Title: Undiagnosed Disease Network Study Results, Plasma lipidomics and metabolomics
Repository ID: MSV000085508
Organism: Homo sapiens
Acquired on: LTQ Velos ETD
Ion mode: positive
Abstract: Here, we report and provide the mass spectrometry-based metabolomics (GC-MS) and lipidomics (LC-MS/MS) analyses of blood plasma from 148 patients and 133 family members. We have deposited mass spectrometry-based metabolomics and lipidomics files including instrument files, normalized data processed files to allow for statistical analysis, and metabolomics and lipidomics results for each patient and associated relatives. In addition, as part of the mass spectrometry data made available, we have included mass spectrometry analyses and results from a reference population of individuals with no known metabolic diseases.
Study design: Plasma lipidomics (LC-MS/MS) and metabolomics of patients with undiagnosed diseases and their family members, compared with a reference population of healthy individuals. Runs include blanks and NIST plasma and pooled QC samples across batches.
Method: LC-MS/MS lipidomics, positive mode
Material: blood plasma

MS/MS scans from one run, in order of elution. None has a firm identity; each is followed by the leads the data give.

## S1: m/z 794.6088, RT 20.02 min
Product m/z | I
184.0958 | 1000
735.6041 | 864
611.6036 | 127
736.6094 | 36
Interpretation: Best ion formula, uncertain: C46H85NO7P+. This scan alone may not settle the call.

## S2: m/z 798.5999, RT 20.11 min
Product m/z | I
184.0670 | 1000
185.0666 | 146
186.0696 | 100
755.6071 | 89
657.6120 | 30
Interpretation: Best ion formula, uncertain: C45H85NO8P+. This scan alone may not settle the call. Much of the strong signal is not assigned to this ion.

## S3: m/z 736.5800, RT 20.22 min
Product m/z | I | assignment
184.0736 | 1000 | C5H15NO4P+
185.0771 | 246 | 
186.0778 | 103 | 
124.9999 | 32 | 
Interpretation: A weak lead: PC O-32:0;O, C40H82NO8P, [M+H]+. (p = 0.83)

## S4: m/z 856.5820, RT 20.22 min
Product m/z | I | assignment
673.5181 | 1000 | 
146.9822 | 434 | C2H5NaO4P+
674.5223 | 220 | 
651.5365 | 195 | C43H71O4+
797.5121 | 117 | C45H75NaO8P+ (loss of C3H9N)
513.2390 | 49 | C27H39NaO6P+
652.5409 | 42 | 
Interpretation: A weak lead: PC 40:6, C48H84NO8P, [M+Na]+. (p = 0.61)

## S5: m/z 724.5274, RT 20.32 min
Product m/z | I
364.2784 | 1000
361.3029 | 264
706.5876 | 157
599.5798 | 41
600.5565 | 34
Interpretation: Best ion formula, uncertain: C41H75NO7P+. (p = 0.72)

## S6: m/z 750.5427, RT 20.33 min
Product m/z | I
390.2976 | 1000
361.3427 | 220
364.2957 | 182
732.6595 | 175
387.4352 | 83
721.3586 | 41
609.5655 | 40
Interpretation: Ion formula C43H77NO7P+; adduct and structure open. This scan alone may not settle the call.

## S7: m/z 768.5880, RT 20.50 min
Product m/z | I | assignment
184.0390 | 1000 | C11H6NO2+
627.6459 | 127 | 
528.4155 | 117 | C34H56O4+•
Interpretation: A weak lead: PC O-36:4, C44H82NO7P, [M+H]+. (p = 0.53)

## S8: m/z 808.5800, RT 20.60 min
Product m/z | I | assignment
625.5175 | 1000 | 
749.5104 | 636 | C41H75NaO8P+ (loss of C3H9N)
146.9821 | 619 | C2H5NaO4P+
808.5848 | 414 | C44H84NNaO8P+ (precursor)
603.5358 | 344 | 
467.2542 | 49 | C23H41NaO6P+
Interpretation: Best ion formula, uncertain: C44H84NNaO8P+. (p = 0.64)

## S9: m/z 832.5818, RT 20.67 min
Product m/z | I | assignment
649.5175 | 1000 | 
146.9819 | 369 | C2H5NaO4P+
773.5096 | 167 | C43H75NaO8P+ (loss of C3H9N)
627.5355 | 151 | 
341.3056 | 68 | C21H41O3+
489.2382 | 47 | C25H39NaO6P+
832.5840 | 45 | C46H84NNaO8P+ (precursor)
Interpretation: A weak lead: PC 38:4, C46H84NO8P, [M+Na]+. (p = 0.50)

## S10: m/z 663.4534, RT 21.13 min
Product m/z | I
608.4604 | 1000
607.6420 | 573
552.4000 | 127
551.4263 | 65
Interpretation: Ion formula C42H64O4P+; adduct and structure open. This scan alone may not settle the call. Much of the strong signal is not assigned to this ion.

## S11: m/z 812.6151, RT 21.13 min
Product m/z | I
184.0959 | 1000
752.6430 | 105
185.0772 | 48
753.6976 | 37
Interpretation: Ion formula C46H87NO8P+; adduct and structure open. This scan alone may not settle the call.

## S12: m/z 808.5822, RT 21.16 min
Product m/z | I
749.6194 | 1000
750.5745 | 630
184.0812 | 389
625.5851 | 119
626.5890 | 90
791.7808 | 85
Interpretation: Best ion formula, uncertain: C44H84NNaO8P+. This scan alone may not settle the call.

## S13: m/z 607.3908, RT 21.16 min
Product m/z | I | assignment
495.2667 | 1000 | C30H40O4P+ (loss of C8H16)
439.2040 | 306 | C26H32O4P+ (loss of C12H24)
551.3300 | 186 | C34H48O4P+ (loss of C4H8)
383.1411 | 39 | 
Interpretation: C38H56O4P+; most likely C38H55O4P as [M+H]+. No structure assigned. (p = 0.88).
Structure candidates for C38H55O4P [M+H]+, most likely first: 16% CC(C)(C)c1ccc(OP(=O)(Oc2ccc(C(C)(C)C)cc2C(C)(C)C)Oc2ccc(C(C)(C)C)cc2C(C)(C)C)cc1 (in silico); 4% (2-tert-butylphenyl) bis(2,4-ditert-butylphenyl) phosphate, CC(C)(C)c1ccc(OP(=O)(Oc2ccccc2C(C)(C)C)Oc2ccc(C(C)(C)C)cc2C(C)(C)C)c(C(C)(C)C)c1; 80% not listed

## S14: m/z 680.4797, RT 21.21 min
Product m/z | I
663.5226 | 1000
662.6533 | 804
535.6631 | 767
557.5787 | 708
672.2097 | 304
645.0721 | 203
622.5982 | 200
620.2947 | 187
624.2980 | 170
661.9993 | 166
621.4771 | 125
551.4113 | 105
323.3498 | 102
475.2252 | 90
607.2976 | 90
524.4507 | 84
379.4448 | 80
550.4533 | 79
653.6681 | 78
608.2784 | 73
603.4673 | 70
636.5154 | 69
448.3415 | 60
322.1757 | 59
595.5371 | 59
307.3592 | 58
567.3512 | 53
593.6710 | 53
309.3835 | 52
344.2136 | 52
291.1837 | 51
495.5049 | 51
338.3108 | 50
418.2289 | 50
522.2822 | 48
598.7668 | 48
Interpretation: Best ion formula, uncertain: C42H67NO4P+. Another ion of the same compound would help confirm this.

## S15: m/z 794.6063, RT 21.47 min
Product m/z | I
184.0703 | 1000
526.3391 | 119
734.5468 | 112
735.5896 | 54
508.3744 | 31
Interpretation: Ion formula C46H85NO7P+; adduct and structure open.

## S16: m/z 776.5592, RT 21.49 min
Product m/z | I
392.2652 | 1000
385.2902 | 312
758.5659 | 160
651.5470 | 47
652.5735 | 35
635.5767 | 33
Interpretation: Best ion formula, uncertain: C45H79NO7P+. This scan alone may not settle the call.
